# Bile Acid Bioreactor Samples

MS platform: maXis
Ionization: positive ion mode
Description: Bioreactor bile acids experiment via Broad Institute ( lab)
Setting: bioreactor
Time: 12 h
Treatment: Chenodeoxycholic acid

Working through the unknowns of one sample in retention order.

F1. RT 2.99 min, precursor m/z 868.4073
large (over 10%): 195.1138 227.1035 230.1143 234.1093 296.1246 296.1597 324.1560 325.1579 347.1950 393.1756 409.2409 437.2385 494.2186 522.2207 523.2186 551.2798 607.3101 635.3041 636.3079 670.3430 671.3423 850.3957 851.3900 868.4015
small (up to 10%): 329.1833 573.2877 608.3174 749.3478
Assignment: Tentative composition C37H58N9O15+. (p = 0.79).
Assigned peaks: 195.1138 C10H15N2O2+ | 850.3957 C37H56N9O14+ loss of H2O | 868.4015 precursor

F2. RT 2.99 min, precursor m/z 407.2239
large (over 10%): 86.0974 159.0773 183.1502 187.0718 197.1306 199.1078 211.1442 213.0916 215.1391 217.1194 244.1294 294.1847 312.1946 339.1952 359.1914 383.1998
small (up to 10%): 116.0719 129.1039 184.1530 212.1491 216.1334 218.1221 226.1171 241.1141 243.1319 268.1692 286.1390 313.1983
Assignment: Tentative composition C18H32N4NaO5+. This ion alone may not settle the call. (p = 0.71).
Assigned peaks: 86.0974 C5H12N+ | 116.0719 C5H10NO2+ | 129.1039 C6H13N2O+ | 183.1502 C10H19N2O+ | 213.0916 C14H13O2+ loss of C4H19N4NaO3 | 241.1141 C9H18N2NaO4+ loss of C9H14N2O | 268.1692 C16H23NNaO+ loss of C2H9N3O4 | 339.1952 C17H27N2O5+ loss of CH5N2Na

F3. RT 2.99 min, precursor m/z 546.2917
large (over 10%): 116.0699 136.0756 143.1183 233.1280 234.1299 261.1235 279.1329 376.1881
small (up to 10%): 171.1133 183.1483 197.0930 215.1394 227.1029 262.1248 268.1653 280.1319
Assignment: [M+H]+ of C27H39N5O7; a weak lead is CC(N)C(=O)NC(C(=O)N1CCCC1C(=O)NC(Cc1ccc(O)cc1)C(=O)N1CCCC1C(=O)O)C(C)C or something close to it. Likely class: Polypeptides. This scan alone may not settle the call. (p = 0.58).
Structure candidates for C27H39N5O7 [M+H]+, most likely first: CC(N)C(=O)NC(C(=O)N1CCCC1C(=O)NC(Cc1ccc(O)cc1)C(=O)N1CCCC1C(=O)O)C(C)C: 58% | not listed: 42%
Assigned peaks: 116.0699 C5H10NO2+ | 136.0756 C8H10NO+ | 143.1183 C7H15N2O+ | 183.1483 C10H19N2O+ | 215.1394 C10H19N2O3+ | 233.1280 C13H17N2O2+ | 261.1235 C14H17N2O3+ | 268.1653 C13H22N3O3+

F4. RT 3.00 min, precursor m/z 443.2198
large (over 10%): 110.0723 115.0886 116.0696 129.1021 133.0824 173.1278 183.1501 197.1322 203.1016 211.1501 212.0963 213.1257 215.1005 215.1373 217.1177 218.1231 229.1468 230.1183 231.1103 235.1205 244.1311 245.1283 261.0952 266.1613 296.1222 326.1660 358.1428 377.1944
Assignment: By mass alone: 116.0696 C5H10NO2+.

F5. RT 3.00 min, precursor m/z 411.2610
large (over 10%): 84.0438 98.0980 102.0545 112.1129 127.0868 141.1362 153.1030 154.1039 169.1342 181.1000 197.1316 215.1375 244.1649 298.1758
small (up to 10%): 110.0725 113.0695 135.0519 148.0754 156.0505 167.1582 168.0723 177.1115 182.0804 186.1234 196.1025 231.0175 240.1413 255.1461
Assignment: By mass alone: 112.1129 C7H14N+, 102.0545 C4H8NO2+, 98.0980 C6H12N+.

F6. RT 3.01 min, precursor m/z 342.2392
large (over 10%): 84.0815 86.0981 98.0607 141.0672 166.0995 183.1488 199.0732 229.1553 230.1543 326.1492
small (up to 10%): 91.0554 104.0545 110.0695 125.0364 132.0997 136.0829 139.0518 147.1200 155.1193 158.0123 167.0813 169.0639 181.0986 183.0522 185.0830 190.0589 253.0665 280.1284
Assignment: Tentative composition C17H32N3O4+. (p = 0.57).
Structure candidates for C17H31N3O4 [M+H]+, most likely first: diprotin A, CCC(C)C(N)C(=O)N1CCCC1C(=O)NC(C(=O)O)C(C)CC: 22% | Leu-Pro-Ile, CCC(C)C(NC(=O)C1CCCN1C(=O)C(N)CC(C)C)C(=O)O: 5% | Ile-Pro-Leu, CCC(C)C(N)C(=O)N1CCCC1C(=O)NC(CC(C)C)C(=O)O: 4% | not listed: 69%
Assigned peaks: 84.0815 C5H10N+ | 86.0981 C5H12N+ | 91.0554 C7H7+ | 98.0607 C5H8NO+ | 110.0695 C5H8N3+ | 125.0364 C5H5N2O2+ | 139.0518 C6H7N2O2+ | 141.0672 C6H9N2O2+ | 155.1193 C8H15N2O+ loss of C9H17NO3 | 167.0813 C8H11N2O2+ loss of C9H21NO2 | 169.0639 C12H9O+ loss of C5H23N3O3 | 181.0986 C9H13N2O2+ loss of C8H19NO2 | 183.1488 C10H19N2O+ loss of C7H13NO3 | 199.0732 C8H11N2O4+ loss of C9H21N | 229.1553 C11H21N2O3+ loss of C6H11NO | 230.1543 C15H20NO+ loss of C2H12N2O3

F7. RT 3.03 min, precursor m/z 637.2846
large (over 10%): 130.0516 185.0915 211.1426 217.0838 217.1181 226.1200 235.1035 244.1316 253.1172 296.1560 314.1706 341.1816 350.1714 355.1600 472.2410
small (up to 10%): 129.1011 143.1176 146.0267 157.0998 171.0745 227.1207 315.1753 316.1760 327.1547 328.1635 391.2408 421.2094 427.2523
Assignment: Tentative composition C23H41N8O13+. The call may need more than this one scan. (p = 0.71).
Structure candidates for C23H40N8O13 [M+H]+, most likely first: Malleobactin A, NCCCCNC(=O)C(CCCN(O)C=O)NC(=O)C(CO)NC(=O)C(NC(=O)C(CCC[N+](=O)[O-])NC=O)C(O)C(=O)O: 24% | not listed: 76%
Assigned peaks: 129.1011 C6H13N2O+ | 130.0516 C5H8NO3+ | 143.1176 C7H15N2O+ | 157.0998 C12H13+ | 296.1560 C9H22N5O6+

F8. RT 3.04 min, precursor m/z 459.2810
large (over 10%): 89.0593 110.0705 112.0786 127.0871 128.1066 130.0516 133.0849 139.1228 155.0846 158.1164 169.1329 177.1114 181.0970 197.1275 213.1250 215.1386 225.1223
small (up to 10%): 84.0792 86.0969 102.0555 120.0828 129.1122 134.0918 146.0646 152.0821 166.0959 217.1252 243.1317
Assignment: Likely decaethylene glycol, OCCOCCOCCOCCOCCOCCOCCOCCOCCOCCO (C20H42O11, [M+H]+). This scan alone may not settle the call. (p = 0.77).
Structure candidates for C20H42O11 [M+H]+, most likely first: decaethylene glycol, OCCOCCOCCOCCOCCOCCOCCOCCOCCOCCO: 77% | not listed: 23%
Assigned peaks: 89.0593 C4H9O2+ (*CCOCCO) | 133.0849 C6H13O3+ (*CCOCCOCCO) | 155.0846 C12H11+ | 177.1114 C8H17O4+ (*CCOCCOCCOCCO) | 213.1250 C15H17O+

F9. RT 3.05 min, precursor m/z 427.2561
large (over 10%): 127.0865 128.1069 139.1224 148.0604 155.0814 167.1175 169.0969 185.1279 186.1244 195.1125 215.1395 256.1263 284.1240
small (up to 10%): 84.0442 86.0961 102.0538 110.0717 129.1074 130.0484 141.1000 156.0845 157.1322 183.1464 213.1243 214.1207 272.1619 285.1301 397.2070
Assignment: By mass alone: 102.0538 C4H8NO2+, 86.0961 C5H12N+.

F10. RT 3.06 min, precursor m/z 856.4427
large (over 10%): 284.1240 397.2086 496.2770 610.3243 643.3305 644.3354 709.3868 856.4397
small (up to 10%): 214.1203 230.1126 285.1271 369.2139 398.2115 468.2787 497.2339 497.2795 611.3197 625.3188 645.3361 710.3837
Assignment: C37H62N9O14+; most likely C37H61N9O14 as [M+H]+. No structure assigned. Likely class: Carboxylic acids and derivatives. (p = 0.84).
Structure candidates for C37H61N9O14 [M+H]+, most likely first: CCC(C)C(NC(=O)C(CCC(=O)O)NC(=O)CNC(=O)C1CCCN1C(=O)C(NC(=O)C(N)CC(N)=O)C(C)C)C(=O)NC(C(=O)NC(CCC(=O)O)C(=O)O)C(C)C (in silico): 7% | CC(C)CC(NC(=O)C(CCC(=O)O)NC(=O)CNC(=O)C1CCCN1C(=O)C(NC(=O)C(N)CC(N)=O)C(C)C)C(=O)NC(C(=O)NC(CCC(=O)O)C(=O)O)C(C)C (in silico): 4% | not listed: 89%
Assigned peaks: 710.3837 C31H52N9O10+ loss of C6H10O4 | 856.4397 precursor

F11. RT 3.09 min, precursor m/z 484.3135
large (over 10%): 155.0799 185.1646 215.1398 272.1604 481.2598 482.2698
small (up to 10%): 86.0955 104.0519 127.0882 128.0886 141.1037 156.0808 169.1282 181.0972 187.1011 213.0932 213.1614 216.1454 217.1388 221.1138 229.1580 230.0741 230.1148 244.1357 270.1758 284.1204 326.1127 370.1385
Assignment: C23H42N5O6+; most likely C23H41N5O6 as [M+H]+. No structure assigned. Some main peaks are unassigned, so the spectrum may be mixed.

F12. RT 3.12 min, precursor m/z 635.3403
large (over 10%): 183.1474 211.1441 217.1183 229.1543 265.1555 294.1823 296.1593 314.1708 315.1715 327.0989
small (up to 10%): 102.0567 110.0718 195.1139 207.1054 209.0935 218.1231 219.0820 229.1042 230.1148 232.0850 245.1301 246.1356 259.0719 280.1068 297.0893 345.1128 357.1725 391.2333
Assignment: C30H47N6O9+; most likely C30H46N6O9 as [M+H]+. No structure assigned. This scan alone may not settle the call. (p = 0.87).
Structure candidates for C30H46N6O9 [M+H]+, most likely first: CC(C)CC(NC(=O)C1CCCN1C(=O)C1CCC(=O)N1)C(=O)N1CCCC1C(=O)N1CCCC1C(=O)NC(C(=O)O)C(C)O (in silico): 11% | not listed: 89%
Assigned peaks: 102.0567 C4H8NO2+ | 110.0718 C5H8N3+ | 195.1139 C10H15N2O2+ | 211.1441 C11H19N2O2+ | 229.1543 C11H21N2O3+ | 314.1708 C14H24N3O5+

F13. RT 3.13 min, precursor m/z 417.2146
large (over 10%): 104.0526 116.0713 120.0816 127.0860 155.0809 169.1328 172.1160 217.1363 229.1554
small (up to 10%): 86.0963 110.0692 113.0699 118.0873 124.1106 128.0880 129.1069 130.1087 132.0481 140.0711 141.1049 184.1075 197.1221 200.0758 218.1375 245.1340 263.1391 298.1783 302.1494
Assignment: C21H29N4O5+; most likely C21H28N4O5 as [M+H]+. No structure assigned. Likely class: Polypeptides. This scan alone may not settle the call. (p = 0.93).
Structure candidates for C21H28N4O5 [M+H]+, most likely first: NCC(=O)N1CCCC1C(=O)NC(Cc1ccccc1)C(=O)N1CCCC1C(=O)O (in silico): 16% | not listed: 84%
Assigned peaks: 86.0963 C5H12N+ | 113.0699 C5H9N2O+ | 116.0713 C5H10NO2+ | 118.0873 C5H12NO2+ | 120.0816 C8H10N+ | 124.1106 C8H14N+ | 127.0860 C6H11N2O+ | 140.0711 C7H10NO2+ | 155.0809 C7H11N2O2+ | 169.1328 C9H17N2O+ | 184.1075 C8H14N3O2+ | 197.1221 C5H17N4O4+ | 229.1554 C11H21N2O3+ loss of C10H8N2O2 | 245.1340 C19H17+ loss of C2H12N4O5 | 263.1391 C14H19N2O3+ loss of C7H10N2O2 | 302.1494 C16H20N3O3+ loss of C5H9NO2

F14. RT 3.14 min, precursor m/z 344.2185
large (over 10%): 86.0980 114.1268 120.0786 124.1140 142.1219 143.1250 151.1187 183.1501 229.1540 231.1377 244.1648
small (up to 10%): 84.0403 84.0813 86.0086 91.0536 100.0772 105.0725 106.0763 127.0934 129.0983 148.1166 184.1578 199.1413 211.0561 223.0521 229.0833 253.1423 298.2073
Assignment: Tentative composition C16H30N3O5+. This scan alone may not settle the call. (p = 0.87).
Assigned peaks: 84.0813 C5H10N+ | 86.0980 C5H12N+ | 91.0536 C7H7+ | 100.0772 C5H10NO+ | 114.1268 C7H16N+ | 142.1219 C8H16NO+ | 183.1501 C10H19N2O+ loss of C6H11NO4 | 229.0833 C9H13N2O5+ loss of C7H17N | 229.1540 C11H21N2O3+ loss of C5H9NO2 | 231.1377 C15H19O2+ loss of CH11N3O3 | 244.1648 C11H22N3O3+ loss of C5H8O2 | 253.1423 C14H21O4+ loss of C2H9N3O

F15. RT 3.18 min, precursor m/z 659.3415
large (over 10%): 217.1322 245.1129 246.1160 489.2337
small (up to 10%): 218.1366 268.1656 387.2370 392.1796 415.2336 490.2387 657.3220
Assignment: [M+H]+ of C32H46N6O9; probably CC(NC(=O)C(N)C(C)C)C(=O)N1CCCC1C(=O)NC(Cc1ccccc1)C(=O)N1CCCC1C(=O)NC(CCC(=O)O)C(=O)O or a near isomer. Likely class: Carboxylic acids and derivatives. (p = 0.80).
Structure candidates for C32H46N6O9 [M+H]+, most likely first: CC(NC(=O)C(N)C(C)C)C(=O)N1CCCC1C(=O)NC(Cc1ccccc1)C(=O)N1CCCC1C(=O)NC(CCC(=O)O)C(=O)O: 80% | not listed: 20%
Assigned peaks: 217.1322 C13H17N2O+ | 268.1656 C13H22N3O3+

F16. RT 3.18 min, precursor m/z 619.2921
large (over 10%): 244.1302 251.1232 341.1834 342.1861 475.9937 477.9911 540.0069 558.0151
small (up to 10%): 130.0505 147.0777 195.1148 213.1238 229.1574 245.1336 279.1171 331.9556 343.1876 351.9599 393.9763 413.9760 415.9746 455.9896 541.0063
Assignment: C29H43N6O7S+; most likely C29H42N6O7S as [M+H]+. No structure assigned. Likely class: Polypeptides. (p = 0.86).
Structure candidates for C29H42N6O7S [M+H]+, most likely first: CSCCC(N)C(=O)NC(Cc1ccccc1)C(=O)N1CCCC1C(=O)N1CCCC1C(=O)NC(CCC(N)=O)C(=O)O (in silico): 19% | not listed: 81%
Assigned peaks: 147.0777 C5H11N2O3+ | 213.1238 C10H17N2O3+

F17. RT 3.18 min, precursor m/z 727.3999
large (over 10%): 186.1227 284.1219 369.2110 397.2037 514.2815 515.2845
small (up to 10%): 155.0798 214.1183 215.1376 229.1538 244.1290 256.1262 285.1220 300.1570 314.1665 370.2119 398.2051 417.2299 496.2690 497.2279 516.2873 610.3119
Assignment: Tentative composition C32H55N8O11+. (p = 0.88).
Assigned peaks: 186.1227 C8H16N3O2+ | 214.1183 C9H16N3O3+

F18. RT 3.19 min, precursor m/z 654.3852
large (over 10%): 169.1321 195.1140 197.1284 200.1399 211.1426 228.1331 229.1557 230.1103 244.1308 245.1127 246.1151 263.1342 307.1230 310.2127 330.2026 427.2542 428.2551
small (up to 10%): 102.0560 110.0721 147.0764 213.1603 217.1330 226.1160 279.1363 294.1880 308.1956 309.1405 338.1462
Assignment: Tentative composition C31H53N6O9+. What was isolated is the M+1 isotope of that ion. (p = 0.57)

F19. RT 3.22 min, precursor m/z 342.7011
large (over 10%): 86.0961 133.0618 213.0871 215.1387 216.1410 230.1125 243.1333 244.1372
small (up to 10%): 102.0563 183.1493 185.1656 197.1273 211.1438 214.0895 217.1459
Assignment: By mass alone: 102.0563 C4H8NO2+, 86.0961 C5H12N+. Often a marker: 86.0961 (leucine or isoleucine immonium); isomers are possible.
